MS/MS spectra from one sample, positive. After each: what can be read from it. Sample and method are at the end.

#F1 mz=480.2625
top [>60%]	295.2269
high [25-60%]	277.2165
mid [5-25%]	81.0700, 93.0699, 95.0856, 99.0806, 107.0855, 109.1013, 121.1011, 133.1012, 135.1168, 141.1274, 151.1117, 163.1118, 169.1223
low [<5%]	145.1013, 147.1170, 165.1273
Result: Tentative composition C22H40NO10+. The selected precursor is its M+2 isotope peak. tR 548 s.

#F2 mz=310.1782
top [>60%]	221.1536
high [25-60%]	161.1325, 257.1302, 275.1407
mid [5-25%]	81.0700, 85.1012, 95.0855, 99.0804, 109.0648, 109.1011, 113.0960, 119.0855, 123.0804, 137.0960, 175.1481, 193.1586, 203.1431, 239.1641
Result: Ion C15H29KNO3+, likely [M+K]+ of C15H29NO3; structure open. Another ion of the same compound would help confirm this. tR 529 s.
Assigned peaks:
m/z 81.0700 C6H9+
m/z 85.1012 C6H13+
m/z 95.0855 C7H11+
m/z 99.0804 C6H11O+
m/z 109.0648 C7H9O+
m/z 109.1011 C8H13+
m/z 113.0960 C7H13O+
m/z 119.0855 C9H11+
m/z 123.0804 C8H11O+
m/z 137.0960 C9H13O+
m/z 161.1325 C12H17+
m/z 175.1481 C13H19+
m/z 193.1586 C13H21O+
m/z 203.1431 C14H19O+
m/z 221.1536 C14H21O2+ loss of CH8KNO
m/z 239.1641 C14H23O3+ loss of CH6KN
m/z 257.1302 C15H22KO+ loss of 2 H2O + NH3
m/z 275.1407 C15H24KO2+ loss of H2O + NH3

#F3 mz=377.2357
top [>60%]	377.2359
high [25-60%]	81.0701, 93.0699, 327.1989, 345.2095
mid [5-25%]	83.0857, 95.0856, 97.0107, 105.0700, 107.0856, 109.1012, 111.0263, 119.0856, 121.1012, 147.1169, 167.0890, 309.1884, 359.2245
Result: Losses from the precursor: H2O to 359.2245, CH4O to 345.2095. Candidate ion formulas, none certain: C19H37O5S+ (score 0.67, explains 100%). The first would be C19H36O5S as [M+H]+. If C19H37O5S+: assigned ions: 359.2245 C19H35O4S+, 345.2095 C18H33O4S+, 327.1989 C18H31O3S+, 309.1884 C18H29O2S+, 167.0890 C10H15S+, 147.1169 C11H15+, 121.1012 C9H13+, 119.0856 C9H11+, 111.0263 C6H7S+, 109.1012 C8H13+, 107.0856 C8H11+, 105.0700 C8H9+, 97.0107 C5H5S+, 95.0856 C7H11+, 93.0699 C7H9+, 83.0857 C6H11+, 81.0701 C6H9+. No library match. tR 510 s.

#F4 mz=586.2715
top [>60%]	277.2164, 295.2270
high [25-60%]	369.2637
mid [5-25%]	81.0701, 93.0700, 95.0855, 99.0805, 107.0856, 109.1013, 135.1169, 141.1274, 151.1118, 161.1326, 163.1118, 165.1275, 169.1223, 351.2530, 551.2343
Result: Losses from the precursor: H2O + NH3 to 551.2343. Low-mass fragments fit 169.1223 C10H17O2+, 165.1275 C11H17O+, 163.1118 C11H15O+, 161.1326 C12H17+, 151.1118 C10H15O+, 141.1274 C9H17O+, 135.1169 C10H15+, 109.1013 C8H13+, 107.0856 C8H11+, 99.0805 C6H11O+, 95.0855 C7H11+, 93.0700 C7H9+, 81.0701 C6H9+. No confident formula. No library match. tR 543 s.

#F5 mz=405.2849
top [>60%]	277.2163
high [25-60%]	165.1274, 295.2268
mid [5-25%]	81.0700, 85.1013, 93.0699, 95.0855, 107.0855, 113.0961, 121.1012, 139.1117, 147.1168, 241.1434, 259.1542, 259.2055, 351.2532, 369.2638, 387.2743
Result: Tentatively the lipid MG 18:1;O3 (C21H40O7, [M+H]+). tR 511 s.
Assigned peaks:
m/z 81.0700 C6H9+
m/z 85.1013 C6H13+
m/z 93.0699 C7H9+
m/z 95.0855 C7H11+
m/z 107.0855 C8H11+
m/z 113.0961 C7H13O+
m/z 121.1012 C9H13+
m/z 139.1117 C9H15O+
m/z 147.1168 C11H15+
m/z 165.1274 C11H17O+
m/z 259.1542 C13H23O5+
m/z 259.2055 C18H27O+
m/z 277.2163 C18H29O2+
m/z 295.2268 C18H31O3+
m/z 351.2532 C21H35O4+ loss of 3 H2O
m/z 369.2638 C21H37O5+ loss of 2 H2O
m/z 387.2743 C21H39O6+ loss of H2O

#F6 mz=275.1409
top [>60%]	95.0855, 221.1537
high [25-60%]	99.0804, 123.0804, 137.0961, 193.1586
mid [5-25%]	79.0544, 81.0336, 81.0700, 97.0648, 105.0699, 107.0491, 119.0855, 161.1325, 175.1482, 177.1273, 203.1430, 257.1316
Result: Tentative composition C15H24KO2+. Another ion of the same compound would help confirm this. tR 525 s.
Assigned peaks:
m/z 79.0544 C6H7+
m/z 81.0336 C5H5O+
m/z 81.0700 C6H9+
m/z 95.0855 C7H11+
m/z 97.0648 C6H9O+
m/z 99.0804 C6H11O+
m/z 105.0699 C8H9+
m/z 107.0491 C7H7O+
m/z 119.0855 C9H11+
m/z 123.0804 C8H11O+
m/z 137.0961 C9H13O+
m/z 161.1325 C12H17+
m/z 175.1482 C13H19+ loss of C2H5KO2
m/z 177.1273 C12H17O+ loss of C3H7KO
m/z 193.1586 C13H21O+ loss of C2H3KO
m/z 203.1430 C14H19O+ loss of CH5KO
m/z 221.1537 C14H21O2+ loss of CH3K

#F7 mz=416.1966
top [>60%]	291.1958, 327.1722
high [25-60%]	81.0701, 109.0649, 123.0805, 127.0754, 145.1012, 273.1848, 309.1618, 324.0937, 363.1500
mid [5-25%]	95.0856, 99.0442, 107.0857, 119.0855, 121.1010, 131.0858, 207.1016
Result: Low-mass fragments fit 145.1012 C11H13+, 131.0858 C10H11+, 127.0754 C7H11O2+, 123.0805 C8H11O+, 121.1010 C9H13+, 119.0855 C9H11+, 109.0649 C7H9O+, 107.0857 C8H11+, 99.0442 C5H7O2+, 95.0856 C7H11+, 81.0701 C6H9+. No confident formula. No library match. tR 546 s.

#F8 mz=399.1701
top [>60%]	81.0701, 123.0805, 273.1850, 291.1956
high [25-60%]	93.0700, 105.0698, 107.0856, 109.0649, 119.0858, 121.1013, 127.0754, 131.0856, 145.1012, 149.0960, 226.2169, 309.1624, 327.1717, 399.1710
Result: Low-mass fragments fit 149.0960 C10H13O+, 145.1012 C11H13+, 131.0856 C10H11+, 127.0754 C7H11O2+, 123.0805 C8H11O+, 121.1013 C9H13+, 119.0858 C9H11+, 109.0649 C7H9O+, 107.0856 C8H11+, 105.0698 C8H9+, 93.0700 C7H9+, 81.0701 C6H9+. No confident formula. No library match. tR 543 s.

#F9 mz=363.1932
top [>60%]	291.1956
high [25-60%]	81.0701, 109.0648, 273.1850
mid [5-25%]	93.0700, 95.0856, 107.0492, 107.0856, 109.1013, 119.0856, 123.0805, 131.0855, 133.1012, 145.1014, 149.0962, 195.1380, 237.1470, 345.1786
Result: Low-mass fragments fit 149.0962 C10H13O+, 145.1014 C11H13+, 133.1012 C10H13+, 131.0855 C10H11+, 123.0805 C8H11O+, 119.0856 C9H11+, 109.1013 C8H13+, 109.0648 C7H9O+, 107.0856 C8H11+, 107.0492 C7H7O+, 95.0856 C7H11+, 93.0700 C7H9+, 81.0701 C6H9+. Candidate ion formulas, none certain: C22H28NaO3+ (score 0.18, explains 90%); C19H32KO4+ (score 0.09, explains 90%). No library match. tR 509 s.

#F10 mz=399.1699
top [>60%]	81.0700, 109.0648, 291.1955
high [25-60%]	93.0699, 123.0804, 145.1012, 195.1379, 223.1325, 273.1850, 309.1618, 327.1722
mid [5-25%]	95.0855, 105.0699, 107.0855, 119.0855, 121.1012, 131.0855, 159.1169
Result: Low-mass fragments fit 159.1169 C12H15+, 145.1012 C11H13+, 131.0855 C10H11+, 123.0804 C8H11O+, 121.1012 C9H13+, 119.0855 C9H11+, 109.0648 C7H9O+, 107.0855 C8H11+, 105.0699 C8H9+, 95.0855 C7H11+, 93.0699 C7H9+, 81.0700 C6H9+. No confident formula. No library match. tR 532 s.

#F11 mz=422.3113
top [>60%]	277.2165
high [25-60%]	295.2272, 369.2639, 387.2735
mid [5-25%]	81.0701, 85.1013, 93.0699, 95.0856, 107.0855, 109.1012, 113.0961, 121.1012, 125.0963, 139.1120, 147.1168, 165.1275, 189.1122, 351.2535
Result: Tentatively the lipid MG 18:1;O3 (C21H40O7, [M+NH4]+). tR 469 s.
Assigned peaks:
m/z 81.0701 C6H9+
m/z 85.1013 C6H13+
m/z 93.0699 C7H9+
m/z 95.0856 C7H11+
m/z 107.0855 C8H11+
m/z 109.1012 C8H13+
m/z 113.0961 C7H13O+
m/z 121.1012 C9H13+
m/z 125.0963 C8H13O+
m/z 139.1120 C9H15O+
m/z 147.1168 C11H15+
m/z 165.1275 C11H17O+
m/z 189.1122 C9H17O4+
m/z 277.2165 C18H29O2+
m/z 295.2272 C18H31O3+
m/z 351.2535 C21H35O4+ loss of H9NO3
m/z 369.2639 C21H37O5+ loss of 2 H2O + NH3
m/z 387.2735 C21H39O6+ loss of H2O + NH3

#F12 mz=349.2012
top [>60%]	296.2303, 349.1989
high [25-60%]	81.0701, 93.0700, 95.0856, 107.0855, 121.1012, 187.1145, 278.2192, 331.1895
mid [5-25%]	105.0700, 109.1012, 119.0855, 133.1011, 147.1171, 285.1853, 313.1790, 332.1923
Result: Losses from the precursor: 2 H2O to 313.1790, CH2O2 + H2O to 285.1853. Low-mass fragments fit 147.1171 C11H15+, 133.1011 C10H13+, 121.1012 C9H13+, 119.0855 C9H11+, 109.1012 C8H13+, 107.0855 C8H11+, 105.0700 C8H9+, 95.0856 C7H11+, 93.0700 C7H9+, 81.0701 C6H9+. No confident formula. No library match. tR 547 s.

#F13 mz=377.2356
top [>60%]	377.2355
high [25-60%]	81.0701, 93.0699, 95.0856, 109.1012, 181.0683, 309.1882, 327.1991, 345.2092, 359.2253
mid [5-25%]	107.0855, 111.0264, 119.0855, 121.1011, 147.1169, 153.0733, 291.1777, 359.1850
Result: Losses from the precursor: H2O to 359.2253, CH4O to 345.2092. Candidate ion formulas, none certain: C19H37O5S+ (score 0.72, explains 92%). The first would be C19H36O5S as [M+H]+. If C19H37O5S+: fragment formulas: 359.2253 C19H35O4S+, 345.2092 C18H33O4S+, 327.1991 C18H31O3S+, 309.1882 C18H29O2S+, 291.1777 C18H27OS+, 181.0683 C10H13OS+, 153.0733 C9H13S+, 147.1169 C11H15+, 121.1011 C9H13+, 119.0855 C9H11+, 111.0264 C6H7S+, 109.1012 C8H13+, 107.0855 C8H11+, 95.0856 C7H11+, 93.0699 C7H9+, 81.0701 C6H9+. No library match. tR 516 s.

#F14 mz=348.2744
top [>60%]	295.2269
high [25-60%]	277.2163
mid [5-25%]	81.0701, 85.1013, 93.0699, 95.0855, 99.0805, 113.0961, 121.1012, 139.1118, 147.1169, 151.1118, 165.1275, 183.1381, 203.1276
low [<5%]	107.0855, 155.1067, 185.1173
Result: Tentatively the lipid FA 18:1;O3 (C18H34O5, [M+NH4]+). tR 494 s.
Assigned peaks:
m/z 81.0701 C6H9+
m/z 85.1013 C6H13+
m/z 93.0699 C7H9+
m/z 95.0855 C7H11+
m/z 99.0805 C6H11O+
m/z 107.0855 C8H11+
m/z 113.0961 C7H13O+
m/z 121.1012 C9H13+
m/z 139.1118 C9H15O+
m/z 147.1169 C11H15+
m/z 151.1118 C10H15O+
m/z 155.1067 C9H15O2+
m/z 165.1275 C11H17O+
m/z 183.1381 C11H19O2+
m/z 185.1173 C10H17O3+
m/z 203.1276 C10H19O4+
m/z 277.2163 C18H29O2+ loss of H9NO3
m/z 295.2269 C18H31O3+ loss of 2 H2O + NH3

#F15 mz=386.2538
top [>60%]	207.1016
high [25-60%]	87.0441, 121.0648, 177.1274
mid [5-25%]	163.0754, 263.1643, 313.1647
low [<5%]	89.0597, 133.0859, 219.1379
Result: [M+NH4]+ of C20H32O6, probably Cc1cc(CCC(=O)OCCOCCOCCO)cc(C(C)(C)C)c1O. tR 539 s.
Candidates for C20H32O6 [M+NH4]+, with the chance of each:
0.80 Cc1cc(CCC(=O)OCCOCCOCCO)cc(C(C)(C)C)c1O
0.20 none of these
Assigned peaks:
m/z 87.0441 C4H7O2+
m/z 121.0648 C8H9O+
m/z 163.0754 C10H11O2+
m/z 177.1274 C12H17O+ (piece *Cc1cc(C)c(O)c(C(C)(C)C)c1)
m/z 207.1016 C12H15O3+
m/z 313.1647 C16H25O6+ (piece *c1cc(CCC(=O)OCCOCCOCCO)cc(C)c1O)

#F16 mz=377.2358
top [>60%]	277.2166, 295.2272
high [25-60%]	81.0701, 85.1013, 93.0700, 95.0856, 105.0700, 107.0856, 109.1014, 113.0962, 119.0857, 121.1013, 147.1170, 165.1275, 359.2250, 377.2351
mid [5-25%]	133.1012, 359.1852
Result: Tentative composition C19H37O5S+. The call may need more than this one scan. tR 481 s.
Assigned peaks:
m/z 81.0701 C6H9+
m/z 85.1013 C6H13+
m/z 93.0700 C7H9+
m/z 95.0856 C7H11+
m/z 105.0700 C8H9+
m/z 107.0856 C8H11+
m/z 109.1014 C8H13+
m/z 113.0962 C7H13O+
m/z 119.0857 C9H11+
m/z 121.1013 C9H13+
m/z 133.1012 C10H13+
m/z 147.1170 C11H15+
m/z 165.1275 C11H17O+
m/z 277.2166 C18H29O2+
m/z 295.2272 C18H31O3+ loss of CH6O2S
m/z 359.2250 C19H35O4S+ loss of H2O
m/z 377.2351 C19H37O5S+ (precursor)

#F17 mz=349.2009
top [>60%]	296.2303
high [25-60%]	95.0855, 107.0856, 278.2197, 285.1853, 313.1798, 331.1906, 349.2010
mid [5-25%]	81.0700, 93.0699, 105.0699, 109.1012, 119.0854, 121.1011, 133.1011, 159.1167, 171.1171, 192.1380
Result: Ion C20H29O5+, likely [M+H]+ of C20H28O5; structure open. tR 495 s.
Assigned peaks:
m/z 81.0700 C6H9+
m/z 93.0699 C7H9+
m/z 95.0855 C7H11+
m/z 105.0699 C8H9+
m/z 107.0856 C8H11+
m/z 109.1012 C8H13+
m/z 119.0854 C9H11+
m/z 121.1011 C9H13+
m/z 133.1011 C10H13+
m/z 159.1167 C12H15+
m/z 171.1171 C13H15+
m/z 285.1853 C19H25O2+ loss of CH2O2 + H2O
m/z 313.1798 C20H25O3+ loss of 2 H2O
m/z 331.1906 C20H27O4+ loss of H2O
m/z 349.2010 C20H29O5+ (precursor)

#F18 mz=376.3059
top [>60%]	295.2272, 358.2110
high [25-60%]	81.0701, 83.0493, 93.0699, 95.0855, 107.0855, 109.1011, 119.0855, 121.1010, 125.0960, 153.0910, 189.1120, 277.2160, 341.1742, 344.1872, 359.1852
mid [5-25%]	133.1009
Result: Ion C20H42NO5+, likely [M+NH4]+ of C20H38O5; structure open. tR 555 s.
Assigned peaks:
m/z 81.0701 C6H9+
m/z 83.0493 C5H7O+
m/z 93.0699 C7H9+
m/z 95.0855 C7H11+
m/z 107.0855 C8H11+
m/z 109.1011 C8H13+
m/z 119.0855 C9H11+
m/z 121.1010 C9H13+
m/z 125.0960 C8H13O+
m/z 133.1009 C10H13+
m/z 153.0910 C9H13O2+
m/z 189.1120 C9H17O4+
m/z 277.2160 C18H29O2+ loss of C2H13NO3
m/z 295.2272 C18H31O3+ loss of C2H11NO2

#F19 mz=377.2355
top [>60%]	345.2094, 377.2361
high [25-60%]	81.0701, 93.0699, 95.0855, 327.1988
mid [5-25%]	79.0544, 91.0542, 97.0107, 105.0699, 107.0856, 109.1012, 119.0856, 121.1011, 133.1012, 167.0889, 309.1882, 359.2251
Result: Losses from the precursor: H2O to 359.2251, CH4O to 345.2094. Candidate ion formulas, none certain: C19H37O5S+ (score 0.68, explains 100%). The first would be C19H36O5S as [M+H]+. If C19H37O5S+: fragments: 359.2251 C19H35O4S+, 345.2094 C18H33O4S+, 327.1988 C18H31O3S+, 309.1882 C18H29O2S+, 167.0889 C10H15S+, 133.1012 C10H13+, 121.1011 C9H13+, 119.0856 C9H11+, 109.1012 C8H13+, 107.0856 C8H11+, 105.0699 C8H9+, 97.0107 C5H5S+, 95.0855 C7H11+, 93.0699 C7H9+, 91.0542 C7H7+, 81.0701 C6H9+, 79.0544 C6H7+. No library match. tR 503 s.

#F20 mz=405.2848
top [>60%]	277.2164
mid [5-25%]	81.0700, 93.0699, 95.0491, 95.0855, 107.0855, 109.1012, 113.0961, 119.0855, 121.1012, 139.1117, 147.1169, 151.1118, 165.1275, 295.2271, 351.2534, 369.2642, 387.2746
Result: Tentatively the lipid MG 18:1;O3 (C21H40O7, [M+H]+). tR 489 s.
Assigned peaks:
m/z 81.0700 C6H9+
m/z 93.0699 C7H9+
m/z 95.0491 C6H7O+
m/z 95.0855 C7H11+
m/z 107.0855 C8H11+
m/z 109.1012 C8H13+
m/z 113.0961 C7H13O+
m/z 119.0855 C9H11+
m/z 121.1012 C9H13+
m/z 139.1117 C9H15O+
m/z 147.1169 C11H15+
m/z 151.1118 C10H15O+
m/z 165.1275 C11H17O+
m/z 277.2164 C18H29O2+
m/z 295.2271 C18H31O3+
m/z 351.2534 C21H35O4+ loss of 3 H2O
m/z 369.2642 C21H37O5+ loss of 2 H2O
m/z 387.2746 C21H39O6+ loss of H2O

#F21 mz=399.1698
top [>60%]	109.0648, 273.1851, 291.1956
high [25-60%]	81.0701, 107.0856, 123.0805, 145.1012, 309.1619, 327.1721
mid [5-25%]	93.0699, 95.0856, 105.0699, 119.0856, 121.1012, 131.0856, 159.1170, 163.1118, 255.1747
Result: Low-mass fragments fit 163.1118 C11H15O+, 159.1170 C12H15+, 145.1012 C11H13+, 131.0856 C10H11+, 123.0805 C8H11O+, 121.1012 C9H13+, 119.0856 C9H11+, 109.0648 C7H9O+, 107.0856 C8H11+, 105.0699 C8H9+, 95.0856 C7H11+, 93.0699 C7H9+, 81.0701 C6H9+. No confident formula. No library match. tR 537 s.

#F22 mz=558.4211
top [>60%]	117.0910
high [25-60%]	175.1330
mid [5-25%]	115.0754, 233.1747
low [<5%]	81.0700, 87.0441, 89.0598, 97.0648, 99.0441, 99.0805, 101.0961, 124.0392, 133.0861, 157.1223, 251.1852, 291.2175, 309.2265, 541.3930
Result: [M+NH4]+ of C27H56O10; best candidate, uncertain: PPG (9), CC(O)COC(C)COC(C)COC(C)COC(C)COC(C)COC(C)COC(C)COC(C)CO. tR 518 s.
Candidates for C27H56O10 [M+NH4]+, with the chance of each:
0.67 PPG (9), CC(O)COC(C)COC(C)COC(C)COC(C)COC(C)COC(C)COC(C)COC(C)CO
0.33 none of these
Assigned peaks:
m/z 99.0805 C6H11O+
m/z 101.0961 C6H13O+
m/z 115.0754 C6H11O2+
m/z 117.0910 C6H13O2+
m/z 175.1330 C9H19O3+
m/z 233.1747 C12H25O4+

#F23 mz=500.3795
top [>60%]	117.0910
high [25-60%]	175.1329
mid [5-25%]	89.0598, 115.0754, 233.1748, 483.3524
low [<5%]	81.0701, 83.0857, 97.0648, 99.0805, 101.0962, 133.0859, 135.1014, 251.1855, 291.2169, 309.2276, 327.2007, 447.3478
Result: [M+NH4]+ of C24H50O9, probably PPG (8), CC(O)COC(C)COC(C)COC(C)COC(C)COC(C)COC(C)COC(C)CO. tR 472 s.
Candidates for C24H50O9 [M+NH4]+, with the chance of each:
0.77 PPG (8), CC(O)COC(C)COC(C)COC(C)COC(C)COC(C)COC(C)COC(C)CO
0.05 OCCCOCCCOCCCOCCCOCCCOCCCOCCCOCCCO
0.04 CC(O)COC(C)COC(C)COC(C)COCC(C)OCC(C)OCC(C)OCC(C)O
0.14 none of these
Assigned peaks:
m/z 89.0598 C4H9O2+ (piece *COC(C)CO)
m/z 99.0805 C6H11O+
m/z 115.0754 C6H11O2+
m/z 117.0910 C6H13O2+
m/z 175.1329 C9H19O3+
m/z 233.1748 C12H25O4+
m/z 483.3524 C24H51O9+ loss of NH3

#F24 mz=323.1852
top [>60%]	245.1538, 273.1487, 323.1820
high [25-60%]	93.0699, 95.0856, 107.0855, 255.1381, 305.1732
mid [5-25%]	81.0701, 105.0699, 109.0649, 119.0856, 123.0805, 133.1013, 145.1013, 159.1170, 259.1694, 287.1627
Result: Losses from the precursor: CH2O2 + H2O to 259.1694. Low-mass fragments fit 159.1170 C12H15+, 145.1013 C11H13+, 133.1013 C10H13+, 123.0805 C8H11O+, 119.0856 C9H11+, 109.0649 C7H9O+, 107.0855 C8H11+, 105.0699 C8H9+, 95.0856 C7H11+, 93.0699 C7H9+, 81.0701 C6H9+. No confident formula. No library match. tR 495 s.

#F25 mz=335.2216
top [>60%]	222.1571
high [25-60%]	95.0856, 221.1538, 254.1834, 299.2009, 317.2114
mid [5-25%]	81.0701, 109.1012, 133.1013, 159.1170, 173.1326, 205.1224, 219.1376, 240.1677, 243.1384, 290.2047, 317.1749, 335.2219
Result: The ion is C20H31O4+. tR 485 s.
Assigned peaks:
m/z 81.0701 C6H9+
m/z 95.0856 C7H11+
m/z 109.1012 C8H13+
m/z 133.1013 C10H13+
m/z 159.1170 C12H15+
m/z 173.1326 C13H17+
m/z 205.1224 C13H17O2+
m/z 219.1376 C14H19O2+
m/z 221.1538 C14H21O2+
m/z 299.2009 C20H27O2+ loss of 2 H2O
m/z 317.2114 C20H29O3+ loss of H2O
m/z 335.2219 C20H31O4+ (precursor)

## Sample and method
Source given for the study: environmental samples
MS platform: Q Exactive
Study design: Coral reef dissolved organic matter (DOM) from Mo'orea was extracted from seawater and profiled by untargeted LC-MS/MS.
Setting: coral reef, Mo'orea
Method: Q Exactive LC-MS/MS, PPL extract
Material: seawater DOM (PPL extract)
Project: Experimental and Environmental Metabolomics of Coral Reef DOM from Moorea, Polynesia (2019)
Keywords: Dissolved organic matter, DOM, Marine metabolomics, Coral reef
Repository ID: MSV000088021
